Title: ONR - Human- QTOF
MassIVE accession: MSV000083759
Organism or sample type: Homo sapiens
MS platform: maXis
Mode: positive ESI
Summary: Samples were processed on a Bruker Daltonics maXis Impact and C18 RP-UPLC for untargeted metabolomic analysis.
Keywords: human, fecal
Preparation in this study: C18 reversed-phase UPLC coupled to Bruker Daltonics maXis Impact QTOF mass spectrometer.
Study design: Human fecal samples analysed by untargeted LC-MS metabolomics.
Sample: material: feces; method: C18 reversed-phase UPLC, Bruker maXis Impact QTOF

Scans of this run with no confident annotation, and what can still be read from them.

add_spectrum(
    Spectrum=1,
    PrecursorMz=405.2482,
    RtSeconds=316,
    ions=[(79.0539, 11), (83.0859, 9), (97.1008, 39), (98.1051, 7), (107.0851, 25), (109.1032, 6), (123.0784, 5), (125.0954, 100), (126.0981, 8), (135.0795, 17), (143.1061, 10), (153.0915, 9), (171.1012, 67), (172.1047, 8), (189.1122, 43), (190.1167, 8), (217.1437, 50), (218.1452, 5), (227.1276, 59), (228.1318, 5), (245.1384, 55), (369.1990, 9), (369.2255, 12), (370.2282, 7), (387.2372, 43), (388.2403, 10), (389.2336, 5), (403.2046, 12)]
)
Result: Ion formula probably C20H37O8+.

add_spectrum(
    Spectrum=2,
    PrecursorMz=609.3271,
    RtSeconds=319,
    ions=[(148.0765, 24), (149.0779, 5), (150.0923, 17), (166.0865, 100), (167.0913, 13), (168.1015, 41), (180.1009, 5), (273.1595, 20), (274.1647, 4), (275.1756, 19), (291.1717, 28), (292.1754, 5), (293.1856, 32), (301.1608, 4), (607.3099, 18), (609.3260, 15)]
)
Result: Likely formula C33H44N4O7 ([M+H]+, ion C33H45N4O7+). Likely class: Tetrapyrroles and derivatives. Estimated probability 0.87.
Candidates for C33H44N4O7 [M+H]+, with the chance of each: CCC1=C(C)C(Cc2[nH]c(Cc3[nH]c(CC4NC(=O)C(C)=C4CCO)c(C)c3CCC(=O)O)c(CCC(=O)O)c2C)NC1=O: 0.10; other: 0.90

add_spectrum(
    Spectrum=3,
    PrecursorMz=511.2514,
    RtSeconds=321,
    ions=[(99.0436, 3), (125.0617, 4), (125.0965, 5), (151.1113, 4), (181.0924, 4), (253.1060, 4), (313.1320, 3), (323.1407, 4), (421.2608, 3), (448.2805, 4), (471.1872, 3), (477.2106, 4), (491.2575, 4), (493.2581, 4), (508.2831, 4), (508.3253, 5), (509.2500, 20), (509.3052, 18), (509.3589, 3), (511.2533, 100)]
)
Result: Ion formula probably C24H40NaO10+. This scan alone may not settle the call.

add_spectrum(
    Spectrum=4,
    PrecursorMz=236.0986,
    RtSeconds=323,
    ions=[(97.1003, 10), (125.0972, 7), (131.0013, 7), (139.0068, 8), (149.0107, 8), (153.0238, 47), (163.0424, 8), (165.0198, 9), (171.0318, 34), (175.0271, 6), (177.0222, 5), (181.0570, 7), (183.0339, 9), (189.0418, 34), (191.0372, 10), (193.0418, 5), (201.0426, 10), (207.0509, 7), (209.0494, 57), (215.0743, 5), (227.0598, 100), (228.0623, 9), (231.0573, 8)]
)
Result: Probably not a sample metabolite as such: calcium adduct ion, CaC8H22NO2S+. Estimated probability 0.66.

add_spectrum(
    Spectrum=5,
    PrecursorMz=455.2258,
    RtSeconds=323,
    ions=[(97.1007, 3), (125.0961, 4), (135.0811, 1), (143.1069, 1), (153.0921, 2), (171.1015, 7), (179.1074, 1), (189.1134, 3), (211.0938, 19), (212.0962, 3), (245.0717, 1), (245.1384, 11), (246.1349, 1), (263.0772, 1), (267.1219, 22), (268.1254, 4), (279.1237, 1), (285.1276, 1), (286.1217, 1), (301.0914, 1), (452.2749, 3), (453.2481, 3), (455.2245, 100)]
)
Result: Ion formula probably C21H36NaO9+.

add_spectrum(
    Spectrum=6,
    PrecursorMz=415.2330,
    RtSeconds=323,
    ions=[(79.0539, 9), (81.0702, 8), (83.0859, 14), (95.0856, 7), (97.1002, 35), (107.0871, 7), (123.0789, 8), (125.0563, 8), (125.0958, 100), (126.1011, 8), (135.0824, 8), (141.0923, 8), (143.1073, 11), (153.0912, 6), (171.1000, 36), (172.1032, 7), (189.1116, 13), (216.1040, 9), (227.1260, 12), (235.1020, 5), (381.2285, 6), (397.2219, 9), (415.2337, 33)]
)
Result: Ion formula probably C21H35O8+.

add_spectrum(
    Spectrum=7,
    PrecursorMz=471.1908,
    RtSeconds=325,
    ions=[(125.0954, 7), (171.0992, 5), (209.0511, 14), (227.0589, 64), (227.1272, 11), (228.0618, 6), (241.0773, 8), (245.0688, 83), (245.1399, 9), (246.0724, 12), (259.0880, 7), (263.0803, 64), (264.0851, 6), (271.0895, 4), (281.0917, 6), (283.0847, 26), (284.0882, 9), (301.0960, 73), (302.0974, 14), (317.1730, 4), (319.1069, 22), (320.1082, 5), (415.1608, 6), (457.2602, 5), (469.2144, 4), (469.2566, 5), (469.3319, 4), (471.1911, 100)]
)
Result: Ranked ion formulas (unconfirmed): C20H31N4O7S+, score 0.13.

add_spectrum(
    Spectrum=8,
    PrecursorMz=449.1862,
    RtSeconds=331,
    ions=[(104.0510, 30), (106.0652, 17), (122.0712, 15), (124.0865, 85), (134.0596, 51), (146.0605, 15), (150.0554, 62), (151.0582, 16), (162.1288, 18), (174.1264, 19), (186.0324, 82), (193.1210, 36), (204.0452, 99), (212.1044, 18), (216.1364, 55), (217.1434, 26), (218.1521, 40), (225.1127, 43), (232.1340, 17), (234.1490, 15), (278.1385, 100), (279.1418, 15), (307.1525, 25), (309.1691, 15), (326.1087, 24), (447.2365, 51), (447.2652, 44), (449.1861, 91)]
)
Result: Low-mass fragments fit 124.0865 C6H10N3+, 122.0712 C6H8N3+, 106.0652 C7H8N+.

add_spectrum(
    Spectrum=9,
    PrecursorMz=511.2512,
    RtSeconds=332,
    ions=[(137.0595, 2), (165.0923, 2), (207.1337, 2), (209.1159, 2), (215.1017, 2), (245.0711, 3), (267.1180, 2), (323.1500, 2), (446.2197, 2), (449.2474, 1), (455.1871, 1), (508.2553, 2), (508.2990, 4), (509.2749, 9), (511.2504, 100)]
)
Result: Ion formula probably C24H40NaO10+. This scan alone may not settle the call.

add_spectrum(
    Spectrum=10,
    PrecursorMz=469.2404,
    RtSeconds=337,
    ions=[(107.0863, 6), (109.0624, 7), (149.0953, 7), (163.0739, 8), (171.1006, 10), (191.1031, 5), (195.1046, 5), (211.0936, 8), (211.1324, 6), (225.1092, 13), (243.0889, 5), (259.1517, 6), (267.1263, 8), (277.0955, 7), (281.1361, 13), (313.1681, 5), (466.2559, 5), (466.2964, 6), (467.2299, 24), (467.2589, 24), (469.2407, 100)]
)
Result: Composition C22H38NaO9+; not identified further. This scan alone may not settle the call.

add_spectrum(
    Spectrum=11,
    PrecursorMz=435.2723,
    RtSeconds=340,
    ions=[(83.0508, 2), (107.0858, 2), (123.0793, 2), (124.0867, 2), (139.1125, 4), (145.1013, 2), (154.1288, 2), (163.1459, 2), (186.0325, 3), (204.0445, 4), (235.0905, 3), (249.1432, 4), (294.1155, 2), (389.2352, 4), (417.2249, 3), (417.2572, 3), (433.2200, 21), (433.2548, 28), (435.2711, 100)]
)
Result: Low-mass fragments fit 145.1013 C11H13+, 124.0867 C6H10N3+, 107.0858 C8H11+.

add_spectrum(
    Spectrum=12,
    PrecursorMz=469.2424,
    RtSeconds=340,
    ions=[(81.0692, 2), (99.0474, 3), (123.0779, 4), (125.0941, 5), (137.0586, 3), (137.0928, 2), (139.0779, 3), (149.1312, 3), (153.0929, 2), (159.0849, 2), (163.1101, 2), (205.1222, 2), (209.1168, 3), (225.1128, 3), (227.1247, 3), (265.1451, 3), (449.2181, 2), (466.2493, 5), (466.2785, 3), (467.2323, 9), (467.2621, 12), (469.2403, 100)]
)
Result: Composition C22H38NaO9+; not identified further. This scan alone may not settle the call.

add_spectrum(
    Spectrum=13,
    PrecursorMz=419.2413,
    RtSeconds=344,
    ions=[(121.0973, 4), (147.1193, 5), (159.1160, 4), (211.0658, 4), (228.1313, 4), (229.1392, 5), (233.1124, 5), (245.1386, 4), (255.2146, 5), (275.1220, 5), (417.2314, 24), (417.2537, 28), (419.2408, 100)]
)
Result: Ion formula probably C22H36NaO6+. This scan alone may not settle the call.

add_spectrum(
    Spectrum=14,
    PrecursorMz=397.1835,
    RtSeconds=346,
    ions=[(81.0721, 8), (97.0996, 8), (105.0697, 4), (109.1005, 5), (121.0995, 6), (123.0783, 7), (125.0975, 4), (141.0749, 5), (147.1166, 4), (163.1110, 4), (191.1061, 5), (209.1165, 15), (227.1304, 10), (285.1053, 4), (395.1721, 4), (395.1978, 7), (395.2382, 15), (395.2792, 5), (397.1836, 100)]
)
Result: Low-mass fragments fit 147.1166 C11H15+, 109.1005 C8H13+, 105.0697 C8H9+.

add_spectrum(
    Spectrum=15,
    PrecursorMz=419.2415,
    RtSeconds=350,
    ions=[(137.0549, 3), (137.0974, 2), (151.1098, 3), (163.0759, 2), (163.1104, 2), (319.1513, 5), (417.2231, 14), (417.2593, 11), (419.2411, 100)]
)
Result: Ion formula probably C22H36NaO6+. This scan alone may not settle the call.

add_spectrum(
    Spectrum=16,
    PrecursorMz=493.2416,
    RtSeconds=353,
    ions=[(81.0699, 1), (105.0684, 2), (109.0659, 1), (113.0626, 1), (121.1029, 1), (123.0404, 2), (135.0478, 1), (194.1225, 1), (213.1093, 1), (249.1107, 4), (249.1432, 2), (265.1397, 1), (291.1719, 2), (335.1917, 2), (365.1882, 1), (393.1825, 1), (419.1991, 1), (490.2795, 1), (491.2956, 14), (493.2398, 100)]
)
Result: Composition C24H38NaO9+; not identified further. This ion alone may not settle the call.

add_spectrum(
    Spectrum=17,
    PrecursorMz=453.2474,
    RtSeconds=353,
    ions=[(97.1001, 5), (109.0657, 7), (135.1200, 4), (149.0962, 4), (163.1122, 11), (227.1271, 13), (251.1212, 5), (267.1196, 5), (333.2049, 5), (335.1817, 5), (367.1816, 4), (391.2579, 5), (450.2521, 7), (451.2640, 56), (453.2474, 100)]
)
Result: Low-mass fragments fit 163.1122 C11H15O+, 149.0962 C10H13O+.

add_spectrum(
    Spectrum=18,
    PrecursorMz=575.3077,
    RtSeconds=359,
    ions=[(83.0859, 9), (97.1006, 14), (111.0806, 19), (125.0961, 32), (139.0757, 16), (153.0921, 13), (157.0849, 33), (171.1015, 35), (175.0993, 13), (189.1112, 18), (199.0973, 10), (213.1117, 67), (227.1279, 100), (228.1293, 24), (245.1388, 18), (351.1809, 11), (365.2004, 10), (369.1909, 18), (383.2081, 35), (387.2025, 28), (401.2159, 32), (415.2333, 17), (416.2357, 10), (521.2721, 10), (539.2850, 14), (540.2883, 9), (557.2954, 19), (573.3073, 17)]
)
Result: Ion formula probably C28H47O12+.

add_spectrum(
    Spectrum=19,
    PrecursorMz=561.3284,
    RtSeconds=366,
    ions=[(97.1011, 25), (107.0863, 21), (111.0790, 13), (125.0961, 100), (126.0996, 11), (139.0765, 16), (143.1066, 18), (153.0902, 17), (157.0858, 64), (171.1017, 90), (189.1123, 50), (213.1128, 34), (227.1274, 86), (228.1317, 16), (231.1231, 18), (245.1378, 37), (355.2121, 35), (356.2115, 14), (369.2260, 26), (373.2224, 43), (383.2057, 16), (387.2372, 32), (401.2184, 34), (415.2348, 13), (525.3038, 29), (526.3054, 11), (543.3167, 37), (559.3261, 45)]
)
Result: Ion formula probably C28H49O11+.
